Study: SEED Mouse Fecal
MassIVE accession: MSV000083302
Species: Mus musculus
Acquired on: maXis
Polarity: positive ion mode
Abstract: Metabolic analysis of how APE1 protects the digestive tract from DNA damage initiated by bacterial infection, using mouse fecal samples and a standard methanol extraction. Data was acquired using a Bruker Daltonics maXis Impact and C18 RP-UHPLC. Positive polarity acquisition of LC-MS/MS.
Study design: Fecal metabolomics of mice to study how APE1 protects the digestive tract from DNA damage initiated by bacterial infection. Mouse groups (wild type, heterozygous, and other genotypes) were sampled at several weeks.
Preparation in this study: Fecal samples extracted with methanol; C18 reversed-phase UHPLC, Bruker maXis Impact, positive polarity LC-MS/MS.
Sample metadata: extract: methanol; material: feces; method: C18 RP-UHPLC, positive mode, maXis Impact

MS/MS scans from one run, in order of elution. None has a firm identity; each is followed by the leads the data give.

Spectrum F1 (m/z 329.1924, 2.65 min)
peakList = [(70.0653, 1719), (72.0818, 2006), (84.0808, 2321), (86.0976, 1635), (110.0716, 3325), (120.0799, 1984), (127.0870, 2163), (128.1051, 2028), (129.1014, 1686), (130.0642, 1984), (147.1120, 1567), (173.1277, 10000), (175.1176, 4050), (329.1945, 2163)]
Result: Tentative formulas, best first: C13H25N6O4+ (score 0.21, explains 96%). By mass alone: 147.1120 C6H15N2O2+, 86.0976 C5H12N+, 84.0808 C5H10N+, 72.0818 C4H10N+, 70.0653 C4H8N+. Possible markers: 86.0976 (leucine or isoleucine immonium), 84.0808 (lysine or pipecolate immonium), 70.0653 (proline immonium).

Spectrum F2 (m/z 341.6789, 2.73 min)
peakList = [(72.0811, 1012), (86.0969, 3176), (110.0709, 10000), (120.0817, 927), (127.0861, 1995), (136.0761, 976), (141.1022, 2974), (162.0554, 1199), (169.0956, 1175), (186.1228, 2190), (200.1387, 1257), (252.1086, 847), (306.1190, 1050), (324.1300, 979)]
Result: By mass alone: 136.0761 C8H10NO+, 120.0817 C8H10N+, 86.0969 C5H12N+, 72.0811 C4H10N+. Possible markers: 86.0969 (leucine or isoleucine immonium).

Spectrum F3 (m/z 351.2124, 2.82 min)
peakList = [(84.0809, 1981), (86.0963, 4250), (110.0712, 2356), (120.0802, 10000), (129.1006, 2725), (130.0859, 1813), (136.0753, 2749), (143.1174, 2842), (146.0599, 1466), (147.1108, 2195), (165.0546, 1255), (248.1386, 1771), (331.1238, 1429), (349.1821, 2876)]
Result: By mass alone: 120.0802 C8H10N+, 86.0963 C5H12N+, 84.0809 C5H10N+. Possible markers: 120.0802 (phenylalanine immonium), 84.0809 (lysine or pipecolate immonium).

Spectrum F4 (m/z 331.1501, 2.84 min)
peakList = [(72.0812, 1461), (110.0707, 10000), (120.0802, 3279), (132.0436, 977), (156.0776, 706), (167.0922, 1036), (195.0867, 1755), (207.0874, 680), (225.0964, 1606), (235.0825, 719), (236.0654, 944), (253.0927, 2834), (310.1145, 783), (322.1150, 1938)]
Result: By mass alone: 120.0802 C8H10N+, 72.0812 C4H10N+. Possible markers: 120.0802 (phenylalanine immonium).

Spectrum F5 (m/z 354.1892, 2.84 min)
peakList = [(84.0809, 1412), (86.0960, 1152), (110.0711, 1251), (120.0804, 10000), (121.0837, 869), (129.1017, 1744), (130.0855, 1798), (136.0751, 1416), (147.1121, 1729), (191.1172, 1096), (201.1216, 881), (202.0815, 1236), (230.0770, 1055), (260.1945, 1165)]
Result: By mass alone: 147.1121 C6H15N2O2+, 120.0804 C8H10N+, 86.0960 C5H12N+, 84.0809 C5H10N+. Possible markers: 120.0804 (phenylalanine immonium).

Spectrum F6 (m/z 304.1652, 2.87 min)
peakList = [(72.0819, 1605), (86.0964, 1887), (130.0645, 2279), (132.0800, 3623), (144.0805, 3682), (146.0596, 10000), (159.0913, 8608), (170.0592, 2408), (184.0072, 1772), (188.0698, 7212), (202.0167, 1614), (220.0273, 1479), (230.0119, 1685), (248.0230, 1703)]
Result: Tentatively Val-trp, CC(C)C(N)C(=O)NC(Cc1c[nH]c2ccccc12)C(=O)O or a related isomer (C16H21N3O3, [M+H]+). Class: Carboxylic acids and derivatives. Confidence 0.59.
Peak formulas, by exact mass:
  72.0819 C4H10N+
  86.0964 C5H12N+
  130.0645 C9H8N+
  132.0800 C9H10N+
  144.0805 C10H10N+
  146.0596 C9H8NO+
  159.0913 C10H11N2+
  170.0592 C11H8NO+
  188.0698 C11H10NO2+
Candidates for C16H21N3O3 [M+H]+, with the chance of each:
  Val-trp, CC(C)C(N)C(=O)NC(Cc1c[nH]c2ccccc12)C(=O)O: 0.59
  2-(2-aminopentanoylamino)-3-(1H-indol-3-yl)propanoic acid, CCCC(N)C(=O)NC(Cc1c[nH]c2ccccc12)C(=O)O: 0.07
  tryptophylvaline, CC(C)C(NC(=O)C(N)Cc1c[nH]c2ccccc12)C(=O)O: 0.04
  not listed: 0.30

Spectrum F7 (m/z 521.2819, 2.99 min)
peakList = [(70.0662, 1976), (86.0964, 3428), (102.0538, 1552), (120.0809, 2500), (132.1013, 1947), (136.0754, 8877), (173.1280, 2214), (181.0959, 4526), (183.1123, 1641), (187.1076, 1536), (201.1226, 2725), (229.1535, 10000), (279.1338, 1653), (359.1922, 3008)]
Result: By mass alone: 120.0809 C8H10N+, 102.0538 C4H8NO2+, 86.0964 C5H12N+, 70.0662 C4H8N+. Possible markers: 120.0809 (phenylalanine immonium), 86.0964 (leucine or isoleucine immonium), 70.0662 (proline immonium).

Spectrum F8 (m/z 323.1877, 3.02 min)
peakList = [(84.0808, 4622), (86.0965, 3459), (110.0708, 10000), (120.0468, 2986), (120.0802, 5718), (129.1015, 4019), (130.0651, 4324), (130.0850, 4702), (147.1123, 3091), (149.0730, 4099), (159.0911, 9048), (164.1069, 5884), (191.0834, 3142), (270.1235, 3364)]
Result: Tentative formulas, best first: C19H23N4O+ (score 0.26, explains 73%). By mass alone: 159.0911 C10H11N2+, 130.0651 C9H8N+, 120.0802 C8H10N+, 86.0965 C5H12N+, 84.0808 C5H10N+. Possible markers: 159.0911 (tryptophan immonium), 130.0651 (indole methylene), 120.0802 (phenylalanine immonium).

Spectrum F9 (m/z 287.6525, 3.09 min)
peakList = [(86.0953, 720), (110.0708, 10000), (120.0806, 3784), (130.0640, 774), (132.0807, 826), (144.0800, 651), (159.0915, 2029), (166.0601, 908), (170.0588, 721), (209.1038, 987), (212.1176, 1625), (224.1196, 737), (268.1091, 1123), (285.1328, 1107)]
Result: By mass alone: 86.0953 C5H12N+.

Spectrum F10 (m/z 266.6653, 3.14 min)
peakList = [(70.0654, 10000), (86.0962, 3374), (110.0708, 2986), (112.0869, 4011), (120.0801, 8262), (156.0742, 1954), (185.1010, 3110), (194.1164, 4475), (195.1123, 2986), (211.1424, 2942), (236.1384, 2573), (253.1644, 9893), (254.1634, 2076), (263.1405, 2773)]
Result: No annotation.

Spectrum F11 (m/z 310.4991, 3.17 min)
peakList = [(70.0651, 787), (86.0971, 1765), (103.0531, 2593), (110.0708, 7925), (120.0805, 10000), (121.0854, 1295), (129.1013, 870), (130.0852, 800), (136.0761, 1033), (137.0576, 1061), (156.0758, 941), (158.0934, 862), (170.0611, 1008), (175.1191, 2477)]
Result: By mass alone: 86.0971 C5H12N+, 70.0651 C4H8N+. Possible markers: 86.0971 (leucine or isoleucine immonium).

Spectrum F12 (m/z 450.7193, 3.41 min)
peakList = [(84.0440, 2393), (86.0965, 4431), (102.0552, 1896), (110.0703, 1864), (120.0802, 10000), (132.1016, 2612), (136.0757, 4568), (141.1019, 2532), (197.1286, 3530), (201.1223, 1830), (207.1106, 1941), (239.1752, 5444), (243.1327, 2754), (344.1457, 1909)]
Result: By mass alone: 120.0802 C8H10N+, 102.0552 C4H8NO2+, 86.0965 C5H12N+, 84.0440 C4H6NO+. Possible markers: 120.0802 (phenylalanine immonium), 86.0965 (leucine or isoleucine immonium), 84.0440 (glutamate or glutamine fragment).

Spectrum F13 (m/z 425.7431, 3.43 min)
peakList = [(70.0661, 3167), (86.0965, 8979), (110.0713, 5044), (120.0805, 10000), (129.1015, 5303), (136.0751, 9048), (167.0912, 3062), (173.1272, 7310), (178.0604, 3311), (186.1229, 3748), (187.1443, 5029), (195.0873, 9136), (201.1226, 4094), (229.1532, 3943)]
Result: By mass alone: 120.0805 C8H10N+, 86.0965 C5H12N+, 70.0661 C4H8N+. Possible markers: 120.0805 (phenylalanine immonium), 86.0965 (leucine or isoleucine immonium), 70.0661 (proline immonium).

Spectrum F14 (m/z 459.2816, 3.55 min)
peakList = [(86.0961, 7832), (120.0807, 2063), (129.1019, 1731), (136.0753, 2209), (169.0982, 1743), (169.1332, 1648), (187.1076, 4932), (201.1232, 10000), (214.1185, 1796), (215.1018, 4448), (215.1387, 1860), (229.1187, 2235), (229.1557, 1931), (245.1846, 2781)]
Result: By mass alone: 120.0807 C8H10N+, 86.0961 C5H12N+. Possible markers: 120.0807 (phenylalanine immonium), 86.0961 (leucine or isoleucine immonium).

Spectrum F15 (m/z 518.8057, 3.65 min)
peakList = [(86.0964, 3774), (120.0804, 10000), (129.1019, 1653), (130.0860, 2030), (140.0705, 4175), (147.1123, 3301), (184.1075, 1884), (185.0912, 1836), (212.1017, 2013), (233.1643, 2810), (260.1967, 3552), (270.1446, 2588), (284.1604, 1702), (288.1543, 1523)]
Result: By mass alone: 147.1123 C6H15N2O2+, 120.0804 C8H10N+, 86.0964 C5H12N+. Possible markers: 120.0804 (phenylalanine immonium), 86.0964 (leucine or isoleucine immonium).

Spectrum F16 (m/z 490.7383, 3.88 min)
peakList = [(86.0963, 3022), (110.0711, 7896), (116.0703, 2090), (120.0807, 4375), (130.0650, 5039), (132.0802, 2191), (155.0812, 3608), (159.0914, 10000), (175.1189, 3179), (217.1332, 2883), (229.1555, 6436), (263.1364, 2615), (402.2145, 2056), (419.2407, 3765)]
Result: By mass alone: 159.0914 C10H11N2+, 132.0802 C9H10N+, 130.0650 C9H8N+, 120.0807 C8H10N+, 116.0703 C5H10NO2+, 86.0963 C5H12N+. Possible markers: 159.0914 (tryptophan immonium), 130.0650 (indole methylene), 120.0807 (phenylalanine immonium).

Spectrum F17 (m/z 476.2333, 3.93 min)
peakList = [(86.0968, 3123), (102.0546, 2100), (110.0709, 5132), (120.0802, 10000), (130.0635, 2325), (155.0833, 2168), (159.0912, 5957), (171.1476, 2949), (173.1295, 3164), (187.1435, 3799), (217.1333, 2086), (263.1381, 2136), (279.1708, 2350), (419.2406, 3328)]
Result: By mass alone: 159.0912 C10H11N2+, 120.0802 C8H10N+, 102.0546 C4H8NO2+, 86.0968 C5H12N+. Possible markers: 159.0912 (tryptophan immonium), 120.0802 (phenylalanine immonium), 86.0968 (leucine or isoleucine immonium).

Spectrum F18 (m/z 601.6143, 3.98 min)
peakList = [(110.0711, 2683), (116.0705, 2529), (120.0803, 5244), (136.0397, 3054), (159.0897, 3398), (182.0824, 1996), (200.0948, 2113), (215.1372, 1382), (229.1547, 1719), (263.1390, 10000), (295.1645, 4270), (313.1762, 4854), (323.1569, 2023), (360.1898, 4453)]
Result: By mass alone: 120.0803 C8H10N+, 116.0705 C5H10NO2+. Possible markers: 120.0803 (phenylalanine immonium).

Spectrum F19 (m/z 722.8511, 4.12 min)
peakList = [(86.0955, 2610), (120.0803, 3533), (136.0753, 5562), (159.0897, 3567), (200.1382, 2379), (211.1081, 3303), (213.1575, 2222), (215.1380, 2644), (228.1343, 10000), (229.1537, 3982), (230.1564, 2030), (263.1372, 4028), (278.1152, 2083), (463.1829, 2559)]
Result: By mass alone: 120.0803 C8H10N+, 86.0955 C5H12N+. Possible markers: 120.0803 (phenylalanine immonium), 86.0955 (leucine or isoleucine immonium).

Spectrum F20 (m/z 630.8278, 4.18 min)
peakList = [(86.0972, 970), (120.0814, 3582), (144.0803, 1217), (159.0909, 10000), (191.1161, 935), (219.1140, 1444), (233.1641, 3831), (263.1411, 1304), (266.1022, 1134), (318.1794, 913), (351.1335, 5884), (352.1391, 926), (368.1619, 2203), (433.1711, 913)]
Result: By mass alone: 144.0803 C10H10N+, 120.0814 C8H10N+, 86.0972 C5H12N+. Possible markers: 120.0814 (phenylalanine immonium).

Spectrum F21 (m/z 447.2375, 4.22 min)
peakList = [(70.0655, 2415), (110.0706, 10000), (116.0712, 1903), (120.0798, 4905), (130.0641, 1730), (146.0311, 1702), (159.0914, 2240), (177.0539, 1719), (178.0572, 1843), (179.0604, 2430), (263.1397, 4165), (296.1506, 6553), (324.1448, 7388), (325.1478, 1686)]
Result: By mass alone: 159.0914 C10H11N2+, 116.0712 C5H10NO2+, 70.0655 C4H8N+. Possible markers: 159.0914 (tryptophan immonium), 70.0655 (proline immonium).

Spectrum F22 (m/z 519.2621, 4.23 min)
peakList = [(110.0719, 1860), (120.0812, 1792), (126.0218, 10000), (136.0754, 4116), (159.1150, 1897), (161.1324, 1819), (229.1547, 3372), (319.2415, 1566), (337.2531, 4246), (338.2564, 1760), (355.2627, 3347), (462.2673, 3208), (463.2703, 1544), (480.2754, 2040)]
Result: By mass alone: 161.1324 C12H17+, 120.0812 C8H10N+. Possible markers: 120.0812 (phenylalanine immonium).

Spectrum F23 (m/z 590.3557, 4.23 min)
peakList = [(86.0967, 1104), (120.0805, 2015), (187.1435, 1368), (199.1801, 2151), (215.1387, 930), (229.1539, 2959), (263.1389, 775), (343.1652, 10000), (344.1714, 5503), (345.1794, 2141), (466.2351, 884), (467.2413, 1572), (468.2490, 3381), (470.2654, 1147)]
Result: By mass alone: 120.0805 C8H10N+, 86.0967 C5H12N+. Possible markers: 120.0805 (phenylalanine immonium).

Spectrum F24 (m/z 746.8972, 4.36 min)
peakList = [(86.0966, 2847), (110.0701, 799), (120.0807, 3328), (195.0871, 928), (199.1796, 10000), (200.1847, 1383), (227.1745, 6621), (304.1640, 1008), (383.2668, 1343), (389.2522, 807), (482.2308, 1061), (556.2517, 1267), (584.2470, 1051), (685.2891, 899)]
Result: By mass alone: 120.0807 C8H10N+, 86.0966 C5H12N+. Possible markers: 120.0807 (phenylalanine immonium), 86.0966 (leucine or isoleucine immonium).

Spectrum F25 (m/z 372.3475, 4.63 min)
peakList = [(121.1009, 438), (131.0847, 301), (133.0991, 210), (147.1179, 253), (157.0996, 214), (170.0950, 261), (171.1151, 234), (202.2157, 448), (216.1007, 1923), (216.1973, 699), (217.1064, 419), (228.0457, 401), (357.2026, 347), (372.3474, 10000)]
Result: By mass alone: 147.1179 C11H15+, 121.1009 C9H13+.

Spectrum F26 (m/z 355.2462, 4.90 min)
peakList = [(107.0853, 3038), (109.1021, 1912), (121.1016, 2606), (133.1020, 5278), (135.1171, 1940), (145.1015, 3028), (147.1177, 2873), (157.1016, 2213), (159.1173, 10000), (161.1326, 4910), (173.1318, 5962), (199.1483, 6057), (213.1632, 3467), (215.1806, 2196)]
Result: Tentative composition C20H35O5+. This scan alone may not settle the call. Confidence 0.60.
Peak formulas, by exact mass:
  107.0853 C8H11+
  109.1021 C8H13+
  121.1016 C9H13+
  133.1020 C10H13+
  135.1171 C10H15+
  145.1015 C11H13+
  147.1177 C11H15+
  157.1016 C12H13+
  159.1173 C12H15+
  161.1326 C12H17+
  173.1318 C13H17+

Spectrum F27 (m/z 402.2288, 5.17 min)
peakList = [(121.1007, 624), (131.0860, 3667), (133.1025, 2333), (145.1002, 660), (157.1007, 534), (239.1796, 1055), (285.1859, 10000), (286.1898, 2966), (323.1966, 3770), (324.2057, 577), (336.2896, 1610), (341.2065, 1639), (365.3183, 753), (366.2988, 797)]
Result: Tentative composition C23H32NO5+. Confidence 0.70.
Peak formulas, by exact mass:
  121.1007 C9H13+
  131.0860 C10H11+
  145.1002 C11H13+
  157.1007 C12H13+
  239.1796 C18H23+
  285.1859 C19H25O2+

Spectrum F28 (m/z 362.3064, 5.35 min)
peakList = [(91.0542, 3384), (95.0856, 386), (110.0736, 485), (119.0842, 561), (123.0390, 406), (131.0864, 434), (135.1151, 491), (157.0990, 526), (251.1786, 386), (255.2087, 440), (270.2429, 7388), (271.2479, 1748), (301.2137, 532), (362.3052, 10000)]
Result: Tentatively C[N+](C)(CCCCCCCCCCCCCC(=O)O)Cc1ccccc1 or a related isomer (C23H40NO2, [M]+). Confidence 0.56.
Peak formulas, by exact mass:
  91.0542 C7H7+
  95.0856 C7H11+
  119.0842 C9H11+
  131.0864 C10H11+
  270.2429 C16H32NO2+ loss of C7H8
  362.3052 precursor
Candidates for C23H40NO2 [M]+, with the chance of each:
  C[N+](C)(CCCCCCCCCCCCCC(=O)O)Cc1ccccc1: 0.56
  Benzyl-(1-ethoxycarbonyl-undecyl)-dimethyl-ammonium, CCCCCCCCCCC(C(=O)OCC)[N+](C)(C)Cc1ccccc1: 0.03
  not listed: 0.41

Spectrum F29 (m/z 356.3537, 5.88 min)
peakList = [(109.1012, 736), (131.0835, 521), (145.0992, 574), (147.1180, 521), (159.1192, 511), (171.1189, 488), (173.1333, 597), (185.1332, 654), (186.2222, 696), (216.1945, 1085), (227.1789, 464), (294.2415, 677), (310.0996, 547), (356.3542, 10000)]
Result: Tentative composition C22H46NO2+.
